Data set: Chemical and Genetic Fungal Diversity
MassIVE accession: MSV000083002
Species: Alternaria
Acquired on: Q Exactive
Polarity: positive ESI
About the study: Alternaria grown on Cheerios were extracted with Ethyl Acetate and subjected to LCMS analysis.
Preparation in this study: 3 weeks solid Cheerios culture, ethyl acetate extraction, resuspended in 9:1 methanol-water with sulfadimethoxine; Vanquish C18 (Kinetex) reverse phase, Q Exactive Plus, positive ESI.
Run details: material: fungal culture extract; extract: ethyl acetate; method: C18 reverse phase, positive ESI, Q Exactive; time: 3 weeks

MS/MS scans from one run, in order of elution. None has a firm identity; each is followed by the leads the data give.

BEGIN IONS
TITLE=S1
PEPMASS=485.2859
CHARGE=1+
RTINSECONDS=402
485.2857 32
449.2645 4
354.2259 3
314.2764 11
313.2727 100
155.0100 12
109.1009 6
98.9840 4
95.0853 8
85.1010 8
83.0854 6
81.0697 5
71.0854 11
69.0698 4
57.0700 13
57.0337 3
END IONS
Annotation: A weak lead: LPG 16:0, C22H45O9P, [M+H]+.
Fragment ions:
  485.2857 C22H46O9P+ precursor
  449.2645 C22H42O7P+ loss of 2 H2O
  313.2727 C19H37O3+
  155.0100 C3H8O5P+
  109.1009 C8H13+
  98.9840 H4O4P+
  95.0853 C7H11+
  85.1010 C6H13+
  83.0854 C6H11+
  81.0697 C6H9+
  71.0854 C5H11+
  57.0700 C4H9+

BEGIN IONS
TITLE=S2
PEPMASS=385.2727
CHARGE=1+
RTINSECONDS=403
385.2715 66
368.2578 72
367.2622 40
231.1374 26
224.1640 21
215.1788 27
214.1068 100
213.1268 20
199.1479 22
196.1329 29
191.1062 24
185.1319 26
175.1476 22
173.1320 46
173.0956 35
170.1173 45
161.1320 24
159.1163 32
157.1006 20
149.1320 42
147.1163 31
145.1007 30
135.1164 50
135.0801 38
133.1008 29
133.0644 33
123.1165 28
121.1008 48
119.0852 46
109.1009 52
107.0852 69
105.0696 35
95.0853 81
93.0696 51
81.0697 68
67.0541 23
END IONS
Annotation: The ion is C25H37O3+.
Fragment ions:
  385.2715 C25H37O3+ precursor
  367.2622 C25H35O2+ loss of H2O
  231.1374 C15H19O2+
  215.1788 C16H23+
  213.1268 C15H17O+
  199.1479 C15H19+
  191.1062 C12H15O2+
  185.1319 C14H17+
  175.1476 C13H19+
  173.1320 C13H17+
  173.0956 C12H13O+
  161.1320 C12H17+
  159.1163 C12H15+
  157.1006 C12H13+
  149.1320 C11H17+
  147.1163 C11H15+
  145.1007 C11H13+
  135.1164 C10H15+
  135.0801 C9H11O+
  133.1008 C10H13+
  133.0644 C9H9O+
  123.1165 C9H15+
  121.1008 C9H13+
  119.0852 C9H11+
  109.1009 C8H13+
  107.0852 C8H11+
  105.0696 C8H9+
  95.0853 C7H11+
  93.0696 C7H9+
  81.0697 C6H9+
  67.0541 C5H7+

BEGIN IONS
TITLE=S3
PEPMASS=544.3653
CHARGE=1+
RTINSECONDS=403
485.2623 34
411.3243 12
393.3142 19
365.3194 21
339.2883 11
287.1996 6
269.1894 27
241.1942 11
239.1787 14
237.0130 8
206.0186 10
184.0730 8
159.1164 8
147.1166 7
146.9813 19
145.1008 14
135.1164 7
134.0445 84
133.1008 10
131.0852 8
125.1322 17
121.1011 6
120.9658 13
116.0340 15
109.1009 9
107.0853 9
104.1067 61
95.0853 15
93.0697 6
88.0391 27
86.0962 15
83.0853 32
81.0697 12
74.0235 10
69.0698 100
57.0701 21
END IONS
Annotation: Low-mass fragments fit 159.1164 C12H15+, 147.1166 C11H15+, 145.1008 C11H13+, 135.1164 C10H15+, 133.1008 C10H13+, 131.0852 C10H11+, 125.1322 C9H17+, 121.1011 C9H13+, 116.0340 C4H6NO3+, 109.1009 C8H13+, 107.0853 C8H11+, 104.1067 C5H14NO+, 95.0853 C7H11+, 93.0697 C7H9+, 88.0391 C3H6NO2+, 86.0962 C5H12N+, 83.0853 C6H11+, 81.0697 C6H9+, 74.0235 C2H4NO2+, 69.0698 C5H9+, 57.0701 C4H9+. Ranked ion formulas (unconfirmed): C29H54NO6S+ 0.46.

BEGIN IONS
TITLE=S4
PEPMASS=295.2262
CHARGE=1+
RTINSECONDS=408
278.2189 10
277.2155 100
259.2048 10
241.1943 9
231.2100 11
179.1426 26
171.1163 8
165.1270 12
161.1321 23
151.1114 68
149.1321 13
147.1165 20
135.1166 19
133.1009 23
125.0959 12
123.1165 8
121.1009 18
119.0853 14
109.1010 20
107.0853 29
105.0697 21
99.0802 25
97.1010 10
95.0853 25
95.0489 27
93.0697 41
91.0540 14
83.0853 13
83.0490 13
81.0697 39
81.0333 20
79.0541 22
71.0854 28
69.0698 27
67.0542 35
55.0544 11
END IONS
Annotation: A weak lead: FA 18:3;O, C18H30O3, [M+H]+.
Fragment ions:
  277.2155 C18H29O2+ loss of H2O
  259.2048 C18H27O+ loss of 2 H2O
  241.1943 C18H25+ loss of 3 H2O
  231.2100 C17H27+ loss of CH2O2 + H2O
  179.1426 C12H19O+
  165.1270 C11H17O+
  161.1321 C12H17+
  151.1114 C10H15O+
  149.1321 C11H17+
  147.1165 C11H15+
  135.1166 C10H15+
  133.1009 C10H13+
  125.0959 C8H13O+
  123.1165 C9H15+
  121.1009 C9H13+
  119.0853 C9H11+
  109.1010 C8H13+
  107.0853 C8H11+
  105.0697 C8H9+
  99.0802 C6H11O+
  97.1010 C7H13+
  95.0853 C7H11+
  95.0489 C6H7O+
  93.0697 C7H9+
  91.0540 C7H7+
  83.0853 C6H11+
  83.0490 C5H7O+
  81.0697 C6H9+
  81.0333 C5H5O+
  79.0541 C6H7+
  71.0854 C5H11+
  69.0698 C5H9+
  67.0542 C5H7+
  55.0544 C4H7+

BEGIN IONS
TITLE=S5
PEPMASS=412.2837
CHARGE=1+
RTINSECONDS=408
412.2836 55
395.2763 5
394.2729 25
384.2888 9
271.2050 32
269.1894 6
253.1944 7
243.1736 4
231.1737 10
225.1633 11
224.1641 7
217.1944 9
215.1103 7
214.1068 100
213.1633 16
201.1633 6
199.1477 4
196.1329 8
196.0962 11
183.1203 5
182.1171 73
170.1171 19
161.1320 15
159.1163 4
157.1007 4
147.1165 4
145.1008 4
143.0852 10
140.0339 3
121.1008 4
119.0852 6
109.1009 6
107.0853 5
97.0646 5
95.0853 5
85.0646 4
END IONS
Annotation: The ion is C26H38NO3+.
Fragment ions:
  412.2836 C26H38NO3+ precursor
  394.2729 C26H36NO2+ loss of H2O
  384.2888 C25H38NO2+ loss of CO
  271.2050 C19H27O+
  269.1894 C19H25O+
  253.1944 C19H25+
  243.1736 C17H23O+
  231.1737 C16H23O+
  225.1633 C17H21+
  224.1641 C13H22NO2+
  217.1944 C16H25+
  213.1633 C16H21+
  201.1633 C15H21+
  199.1477 C15H19+
  196.1329 C11H18NO2+
  196.0962 C10H14NO3+
  182.1171 C10H16NO2+
  170.1171 C9H16NO2+
  161.1320 C12H17+
  147.1165 C11H15+
  143.0852 C11H11+
  121.1008 C9H13+
  119.0852 C9H11+
  109.1009 C8H13+
  107.0853 C8H11+
  97.0646 C6H9O+
  95.0853 C7H11+

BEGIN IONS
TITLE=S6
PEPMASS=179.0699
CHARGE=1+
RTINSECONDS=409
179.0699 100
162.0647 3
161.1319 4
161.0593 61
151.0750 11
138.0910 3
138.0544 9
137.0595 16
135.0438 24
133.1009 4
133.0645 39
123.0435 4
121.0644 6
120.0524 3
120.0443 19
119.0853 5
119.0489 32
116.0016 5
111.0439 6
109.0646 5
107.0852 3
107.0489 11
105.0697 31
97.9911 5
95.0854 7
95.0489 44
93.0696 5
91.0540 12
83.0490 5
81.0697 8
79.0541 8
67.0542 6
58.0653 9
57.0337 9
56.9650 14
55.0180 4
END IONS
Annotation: Likely formula C10H10O3 ([M+H]+, ion C10H11O3+).
Fragment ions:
  179.0699 C10H11O3+ precursor
  161.0593 C10H9O2+ loss of H2O
  151.0750 C9H11O2+ loss of CO
  137.0595 C8H9O2+ loss of C2H2O
  135.0438 C8H7O2+ loss of C2H4O
  133.0645 C9H9O+ loss of CH2O2
  123.0435 C7H7O2+ loss of C3H4O
  121.0644 C8H9O+ loss of C2H2O2
  119.0489 C8H7O+ loss of C2H4O2
  111.0439 C6H7O2+ loss of C4H4O
  109.0646 C7H9O+ loss of C3H2O2
  107.0852 C8H11+ loss of C2O3
  107.0489 C7H7O+ loss of C3H4O2
  105.0697 C8H9+ loss of C2H2O3
  95.0854 C7H11+ loss of C3O3
  95.0489 C6H7O+ loss of C4H4O2
  93.0696 C7H9+ loss of C3H2O3
  91.0540 C7H7+ loss of C3H4O3
  83.0490 C5H7O+ loss of C5H4O2
  81.0697 C6H9+ loss of C4H2O3
  79.0541 C6H7+
  67.0542 C5H7+
  57.0337 C3H5O+
  55.0180 C3H3O+

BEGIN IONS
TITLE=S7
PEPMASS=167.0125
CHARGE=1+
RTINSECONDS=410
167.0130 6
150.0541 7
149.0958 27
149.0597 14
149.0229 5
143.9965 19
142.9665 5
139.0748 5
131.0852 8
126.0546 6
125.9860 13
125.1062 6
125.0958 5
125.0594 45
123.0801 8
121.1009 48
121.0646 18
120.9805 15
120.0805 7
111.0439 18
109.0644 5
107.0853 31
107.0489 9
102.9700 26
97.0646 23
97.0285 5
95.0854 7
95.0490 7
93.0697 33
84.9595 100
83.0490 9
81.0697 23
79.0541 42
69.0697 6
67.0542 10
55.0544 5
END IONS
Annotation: Best ion formula, uncertain: C11H3O2+. Possibly formed in the source.

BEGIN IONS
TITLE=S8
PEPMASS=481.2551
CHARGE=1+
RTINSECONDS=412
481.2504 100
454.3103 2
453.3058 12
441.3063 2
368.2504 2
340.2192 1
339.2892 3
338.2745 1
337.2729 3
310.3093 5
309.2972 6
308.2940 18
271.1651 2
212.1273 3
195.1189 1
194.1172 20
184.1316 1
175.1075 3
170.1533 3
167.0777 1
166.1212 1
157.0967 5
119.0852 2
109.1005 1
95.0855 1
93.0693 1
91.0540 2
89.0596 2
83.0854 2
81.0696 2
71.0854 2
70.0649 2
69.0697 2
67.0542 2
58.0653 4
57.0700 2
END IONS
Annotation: Low-mass fragments fit 170.1533 C10H20NO+, 157.0967 C7H13N2O2+, 119.0852 C9H11+, 109.1005 C8H13+, 95.0855 C7H11+, 93.0693 C7H9+, 91.0540 C7H7+, 89.0596 C4H9O2+, 83.0854 C6H11+, 81.0696 C6H9+, 71.0854 C5H11+, 70.0649 C4H8N+, 69.0697 C5H9+, 67.0542 C5H7+, 58.0653 C3H8N+, 57.0700 C4H9+.
